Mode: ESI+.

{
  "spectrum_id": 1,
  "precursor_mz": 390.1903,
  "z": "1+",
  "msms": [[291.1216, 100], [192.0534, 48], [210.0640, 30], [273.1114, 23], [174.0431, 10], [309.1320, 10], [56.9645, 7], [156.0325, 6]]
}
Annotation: Tentative composition C21H28NO6+. This scan alone may not settle the call. Eluted at 93 s.

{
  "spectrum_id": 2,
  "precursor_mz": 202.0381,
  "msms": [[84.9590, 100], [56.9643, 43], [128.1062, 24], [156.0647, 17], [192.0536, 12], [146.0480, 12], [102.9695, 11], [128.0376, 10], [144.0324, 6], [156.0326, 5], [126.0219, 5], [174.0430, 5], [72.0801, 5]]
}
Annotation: Likely calcium adduct ion: CaC6H12NO4+. (p = 0.76). Eluted at 93 s.

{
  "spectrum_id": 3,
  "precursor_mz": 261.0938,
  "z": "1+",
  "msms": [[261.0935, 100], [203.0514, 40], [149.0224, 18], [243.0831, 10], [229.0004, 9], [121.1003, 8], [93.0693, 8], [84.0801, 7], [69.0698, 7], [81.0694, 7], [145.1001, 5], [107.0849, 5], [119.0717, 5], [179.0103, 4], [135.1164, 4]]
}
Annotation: Neutral losses: H2O to 243.0831. Small ions: 145.1001 C11H13+, 135.1164 C10H15+, 121.1003 C9H13+, 107.0849 C8H11+, 93.0693 C7H9+, 84.0801 C5H10N+, 81.0694 C6H9+, 69.0698 C5H9+. Often a marker: 84.0801 (lysine or pipecolate immonium); isomers are possible. Eluted at 93 s.

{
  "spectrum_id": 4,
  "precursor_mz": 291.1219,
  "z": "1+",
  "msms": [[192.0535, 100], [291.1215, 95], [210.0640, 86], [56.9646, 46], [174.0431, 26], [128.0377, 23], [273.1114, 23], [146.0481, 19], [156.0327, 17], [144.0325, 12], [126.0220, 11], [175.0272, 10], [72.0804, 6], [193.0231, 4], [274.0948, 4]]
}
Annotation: Likely calcium adduct ion: CaC10H23N2O5+. (p = 0.72). Eluted at 93 s.

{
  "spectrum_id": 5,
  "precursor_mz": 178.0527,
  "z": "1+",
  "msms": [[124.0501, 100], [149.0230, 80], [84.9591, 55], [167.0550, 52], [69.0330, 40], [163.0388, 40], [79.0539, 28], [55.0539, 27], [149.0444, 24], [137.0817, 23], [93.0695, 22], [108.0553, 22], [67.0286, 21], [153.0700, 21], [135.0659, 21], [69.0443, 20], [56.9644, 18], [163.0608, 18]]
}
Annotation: Ion formula C6H12NO3S+; adduct and structure open. This scan alone may not settle the call. Some main peaks are unassigned, so the spectrum may be mixed. Eluted at 94 s.

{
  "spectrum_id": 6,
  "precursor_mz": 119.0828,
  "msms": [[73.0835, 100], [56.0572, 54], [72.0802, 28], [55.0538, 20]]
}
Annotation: Small ions: 72.0802 C4H10N+, 55.0538 C4H7+. Eluted at 94 s.

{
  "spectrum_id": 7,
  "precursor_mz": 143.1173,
  "msms": [[84.0801, 100, "C5H10N+ (loss of C2H5NO)"], [143.1170, 62, "C7H15N2O+ precursor"], [69.0329, 47, "C4H5O+ (loss of C3H10N2)"], [55.0174, 20, "C3H3O+ (loss of C4H12N2)"], [128.0612, 17], [97.0276, 15], [125.0226, 12], [55.0538, 11, "C4H7+ (loss of C3H8N2O)"], [70.0646, 10, "C4H8N+ (loss of C3H7NO)"], [83.0598, 10, "C4H7N2+ (loss of C3H8O)"], [97.0834, 8], [111.0545, 8], [74.0594, 7, "C3H8NO+ (loss of C4H7N)"], [114.0905, 7, "C6H12NO+ (loss of CH3N)"], [98.0831, 5], [56.0490, 4, "C3H6N+ (loss of C4H9NO)"]]
}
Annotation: Ion C7H15N2O+, likely [M+H]+ of C7H14N2O; structure open. (p = 0.70). Eluted at 95 s.

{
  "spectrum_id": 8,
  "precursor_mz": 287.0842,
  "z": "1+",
  "msms": [[154.0467, 100, "C5H9NNaO3+"], [244.0780, 49, "C8H15NNaO6+ (loss of HNCO)"], [113.0204, 21, "C3H6NaO3+"], [287.0835, 16, "C9H16N2NaO7+ precursor"], [112.0363, 10, "C3H7NNaO2+"], [268.9767, 7], [208.0567, 7, "C8H11NNaO4+ (loss of CH5NO3)"], [155.0424, 7, "C4H8N2NaO3+"], [270.9760, 5], [57.0696, 5, "C4H9+"], [105.0694, 4, "C8H9+"], [72.0804, 4, "C4H10N+"], [184.0569, 4, "C6H11NNaO4+"]]
}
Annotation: Ion C9H16N2NaO7+, likely [M+Na]+ of C9H16N2O7; structure open. (p = 0.71). Eluted at 95 s.

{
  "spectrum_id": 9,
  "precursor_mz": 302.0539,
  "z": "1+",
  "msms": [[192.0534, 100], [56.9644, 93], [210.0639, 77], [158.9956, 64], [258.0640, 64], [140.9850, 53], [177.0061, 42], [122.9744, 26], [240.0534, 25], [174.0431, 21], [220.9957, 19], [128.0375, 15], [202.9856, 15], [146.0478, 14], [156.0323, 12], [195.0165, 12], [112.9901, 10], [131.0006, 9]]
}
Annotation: Likely calcium adduct ion: CaC10H16NO7+. (p = 0.76). Eluted at 95 s.

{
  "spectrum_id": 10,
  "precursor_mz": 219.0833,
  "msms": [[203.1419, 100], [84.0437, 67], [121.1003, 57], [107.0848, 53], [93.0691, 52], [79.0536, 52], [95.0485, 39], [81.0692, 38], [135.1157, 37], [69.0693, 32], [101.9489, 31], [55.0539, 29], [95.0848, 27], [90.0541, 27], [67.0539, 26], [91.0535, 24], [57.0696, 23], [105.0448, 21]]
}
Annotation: Small ions: 121.1003 C9H13+, 107.0848 C8H11+, 95.0848 C7H11+, 95.0485 C6H7O+, 93.0691 C7H9+, 91.0535 C7H7+, 90.0541 C3H8NO2+, 84.0437 C4H6NO+, 81.0692 C6H9+, 79.0536 C6H7+, 69.0693 C5H9+, 67.0539 C5H7+, 57.0696 C4H9+, 55.0539 C4H7+. Often a marker: 91.0535 (benzyl or tropylium), 84.0437 (glutamate or glutamine fragment); isomers are possible. Eluted at 95 s.

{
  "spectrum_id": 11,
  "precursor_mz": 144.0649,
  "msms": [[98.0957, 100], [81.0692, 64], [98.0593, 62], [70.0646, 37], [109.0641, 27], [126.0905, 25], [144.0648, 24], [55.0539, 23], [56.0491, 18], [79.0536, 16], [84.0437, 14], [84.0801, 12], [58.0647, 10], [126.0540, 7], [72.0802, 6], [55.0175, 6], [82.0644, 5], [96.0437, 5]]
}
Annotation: Ion formula C6H10NO3+; adduct and structure open. Eluted at 96 s.

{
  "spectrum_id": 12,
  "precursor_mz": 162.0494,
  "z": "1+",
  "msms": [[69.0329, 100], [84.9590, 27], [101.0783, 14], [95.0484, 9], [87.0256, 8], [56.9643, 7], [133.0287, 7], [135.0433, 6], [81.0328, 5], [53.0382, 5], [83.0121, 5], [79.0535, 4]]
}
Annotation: Unknown. Eluted at 96 s.

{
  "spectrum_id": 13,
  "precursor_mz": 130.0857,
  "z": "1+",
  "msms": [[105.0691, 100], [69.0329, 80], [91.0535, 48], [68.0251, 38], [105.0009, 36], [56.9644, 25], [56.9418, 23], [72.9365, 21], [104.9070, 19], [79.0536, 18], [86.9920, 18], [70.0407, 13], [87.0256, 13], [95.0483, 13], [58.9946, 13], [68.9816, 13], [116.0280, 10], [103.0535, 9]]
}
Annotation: Ion formula C6H12NO2+; adduct and structure open. This scan alone may not settle the call. Some main peaks are unassigned, so the spectrum may be mixed. Eluted at 97 s.

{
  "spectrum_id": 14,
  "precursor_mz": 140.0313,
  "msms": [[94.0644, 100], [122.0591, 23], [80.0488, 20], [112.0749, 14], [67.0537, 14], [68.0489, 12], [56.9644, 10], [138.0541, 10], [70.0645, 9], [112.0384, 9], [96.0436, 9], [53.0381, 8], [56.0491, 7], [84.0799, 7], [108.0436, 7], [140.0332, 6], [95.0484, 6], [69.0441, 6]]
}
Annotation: Tentative composition C6H6NO3+. Some main peaks are unassigned, so the spectrum may be mixed. Eluted at 98 s.

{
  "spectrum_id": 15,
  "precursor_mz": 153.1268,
  "msms": [[83.0485, 100, "C5H7O+ (loss of C5H10)"], [84.9590, 99], [55.0539, 62, "C4H7+ (loss of C6H10O)"], [79.0536, 39, "C6H7+ (loss of C4H10O)"], [110.0342, 33], [67.0537, 31, "C5H7+ (loss of C5H10O)"], [56.9644, 29], [69.0693, 27, "C5H9+ (loss of C5H8O)"], [97.0641, 24, "C6H9O+ (loss of C4H8)"], [93.0692, 24, "C7H9+ (loss of C3H8O)"], [107.0846, 16, "C8H11+ (loss of C2H6O)"], [102.9694, 16], [81.0693, 15, "C6H9+ (loss of C4H8O)"], [126.0543, 15], [110.0593, 15], [107.0485, 13], [55.0175, 13, "C3H3O+ (loss of C7H14)"], [91.0535, 12, "C7H7+ (loss of C3H10O)"]]
}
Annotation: Ion C10H17O+, likely [M+H]+ of C10H16O; structure open. (p = 0.72). Eluted at 98 s.
Candidates for C10H16O [M+H]+, with the chance of each: 2,4-Decadienal, CCCCCC=CC=CC=O (0.24) | dec-1-en-4-yn-3-ol, C=CC(O)C#CCCCCC (0.05) | something else (0.71)

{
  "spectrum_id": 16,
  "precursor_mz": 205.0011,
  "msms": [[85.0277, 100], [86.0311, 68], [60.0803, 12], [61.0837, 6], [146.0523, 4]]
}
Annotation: Likely calcium adduct ion: CaC5H9O6+. This scan alone may not settle the call. (p = 0.77). Eluted at 99 s.

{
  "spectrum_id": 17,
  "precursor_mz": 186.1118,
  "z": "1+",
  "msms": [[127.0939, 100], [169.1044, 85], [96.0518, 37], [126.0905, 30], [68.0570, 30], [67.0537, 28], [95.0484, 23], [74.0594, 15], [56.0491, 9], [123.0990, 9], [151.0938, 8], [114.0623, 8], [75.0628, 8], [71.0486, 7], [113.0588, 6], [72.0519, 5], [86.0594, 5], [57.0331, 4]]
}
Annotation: Ion formula C9H16NO3+; adduct and structure open. This scan alone may not settle the call. Some main peaks are unassigned, so the spectrum may be mixed. Eluted at 99 s.

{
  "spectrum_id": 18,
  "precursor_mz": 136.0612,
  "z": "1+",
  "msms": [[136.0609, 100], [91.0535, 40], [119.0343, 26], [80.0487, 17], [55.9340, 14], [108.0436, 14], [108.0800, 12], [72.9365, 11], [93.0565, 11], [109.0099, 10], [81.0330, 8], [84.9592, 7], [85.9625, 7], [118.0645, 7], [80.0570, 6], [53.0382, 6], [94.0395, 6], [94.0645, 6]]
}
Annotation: Tentative composition C5H6N5+. Eluted at 99 s.

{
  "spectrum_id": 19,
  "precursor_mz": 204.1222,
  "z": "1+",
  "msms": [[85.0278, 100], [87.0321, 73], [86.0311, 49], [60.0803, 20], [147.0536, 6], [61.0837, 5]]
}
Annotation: Ion formula C9H18NO4+; adduct and structure open. Eluted at 100 s.

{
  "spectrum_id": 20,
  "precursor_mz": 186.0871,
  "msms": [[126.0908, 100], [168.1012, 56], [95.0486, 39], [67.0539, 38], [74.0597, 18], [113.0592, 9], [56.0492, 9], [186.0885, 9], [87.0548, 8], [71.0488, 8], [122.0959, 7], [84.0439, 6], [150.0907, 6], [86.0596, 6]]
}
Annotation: Small ions: 150.0907 C9H12NO+, 122.0959 C8H12N+, 113.0592 C6H9O2+, 95.0486 C6H7O+, 87.0548 C3H7N2O+, 86.0596 C4H8NO+, 84.0439 C4H6NO+, 74.0597 C3H8NO+, 71.0488 C4H7O+, 67.0539 C5H7+, 56.0492 C3H6N+. Eluted at 100 s.

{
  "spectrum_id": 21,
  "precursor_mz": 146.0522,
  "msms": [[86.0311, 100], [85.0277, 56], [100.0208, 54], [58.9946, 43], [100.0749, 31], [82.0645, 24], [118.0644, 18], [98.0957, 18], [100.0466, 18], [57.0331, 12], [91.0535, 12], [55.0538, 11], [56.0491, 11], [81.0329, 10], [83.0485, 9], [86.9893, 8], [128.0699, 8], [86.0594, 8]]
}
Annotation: Neutral losses: CH2O2 to 100.0466, C2H4O2 to 86.0311. Eluted at 101 s.

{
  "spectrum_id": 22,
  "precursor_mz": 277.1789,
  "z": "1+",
  "msms": [[235.1684, 100, "C15H23O2+ (loss of C2H2O)"], [57.0694, 42, "C4H9+"], [277.1791, 41, "C17H25O3+ precursor"], [179.1057, 20, "C11H15O2+ (loss of C6H10O)"], [67.0537, 6, "C5H7+"], [158.9958, 5], [93.0694, 5, "C7H9+"], [219.1369, 4, "C14H19O2+ (loss of C3H6O)"], [131.0011, 4], [56.9645, 4], [81.0693, 4, "C6H9+"]]
}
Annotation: Ion C17H25O3+, likely [M+H]+ of C17H24O3; structure open. (p = 0.78). Eluted at 101 s.
Candidates for C17H24O3 [M+H]+, with the chance of each: (2,6-ditert-butyl-4-formylphenyl) acetate, CC(=O)Oc1c(C(C)(C)C)cc(C=O)cc1C(C)(C)C (0.28) | (2,4-ditert-butyl-6-formylphenyl) acetate, CC(=O)Oc1c(C=O)cc(C(C)(C)C)cc1C(C)(C)C (0.05) | (3,6-ditert-butyl-2-formylphenyl) acetate, CC(=O)Oc1c(C(C)(C)C)ccc(C(C)(C)C)c1C=O (0.03) | CC(=O)OC=C1C=C(C(C)(C)C)C(=O)C(C(C)(C)C)=C1 (0.03) | something else (0.61)

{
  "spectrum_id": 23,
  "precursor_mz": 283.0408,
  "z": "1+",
  "msms": [[162.0210, 100, "C5H8NO3S+"], [268.9772, 62], [57.0694, 31, "C4H9+"], [69.0693, 24, "C5H9+"], [83.0849, 22, "C6H11+"], [122.0260, 20, "C3H8NO2S+"], [116.0158, 17, "C4H6NOS+"], [81.0692, 17, "C6H9+"], [55.0538, 17, "C4H7+"], [164.0367, 17, "C5H10NO3S+"], [120.0106, 16, "C3H6NO2S+"], [120.9944, 16, "C3H5O3S+"], [98.9747, 14, "H3O4S+"], [71.0849, 14, "C5H11+"], [95.0848, 13, "C7H11+"], [266.9980, 12], [74.0052, 12, "C2H4NS+"], [74.0232, 11, "C2H4NO2+"]]
}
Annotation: [M+H]+ of C8H14N2O5S2; best candidate, uncertain: n-monoacetylcystine, CC(=O)NC(CSSCC(N)C(=O)O)C(=O)O. Likely class: Carboxylic acids and derivatives. (p = 0.60). Eluted at 101 s.
Candidates for C8H14N2O5S2 [M+H]+, with the chance of each: n-monoacetylcystine, CC(=O)NC(CSSCC(N)C(=O)O)C(=O)O (0.60) | CC(=O)C(N)(CSSCC(N)C(=O)O)C(=O)O (0.04) | something else (0.36)

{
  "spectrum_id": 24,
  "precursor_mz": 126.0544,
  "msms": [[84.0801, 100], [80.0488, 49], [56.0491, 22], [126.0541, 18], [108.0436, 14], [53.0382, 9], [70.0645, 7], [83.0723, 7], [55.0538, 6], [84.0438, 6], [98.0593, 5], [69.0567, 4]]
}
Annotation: Ion C6H8NO2+, likely [M+H]+ of C6H7NO2; structure open. Eluted at 102 s.

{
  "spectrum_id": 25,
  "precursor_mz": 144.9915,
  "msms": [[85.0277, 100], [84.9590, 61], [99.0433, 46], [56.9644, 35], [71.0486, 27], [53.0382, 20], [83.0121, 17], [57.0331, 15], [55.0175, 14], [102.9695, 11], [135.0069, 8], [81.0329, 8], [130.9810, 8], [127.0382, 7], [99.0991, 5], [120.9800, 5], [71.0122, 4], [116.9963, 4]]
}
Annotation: Small ions: 83.0121 C4H3O2+. Eluted at 102 s.

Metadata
Organism: Homo sapiens
Instrument: Orbitrap Fusion Lumos
Group: suite 2 material C
Extract: cold ethanol protein precipitation
Material: plasma (NIST RM 8231 suite)
Method: C18 HSS T3, positive mode
Dataset: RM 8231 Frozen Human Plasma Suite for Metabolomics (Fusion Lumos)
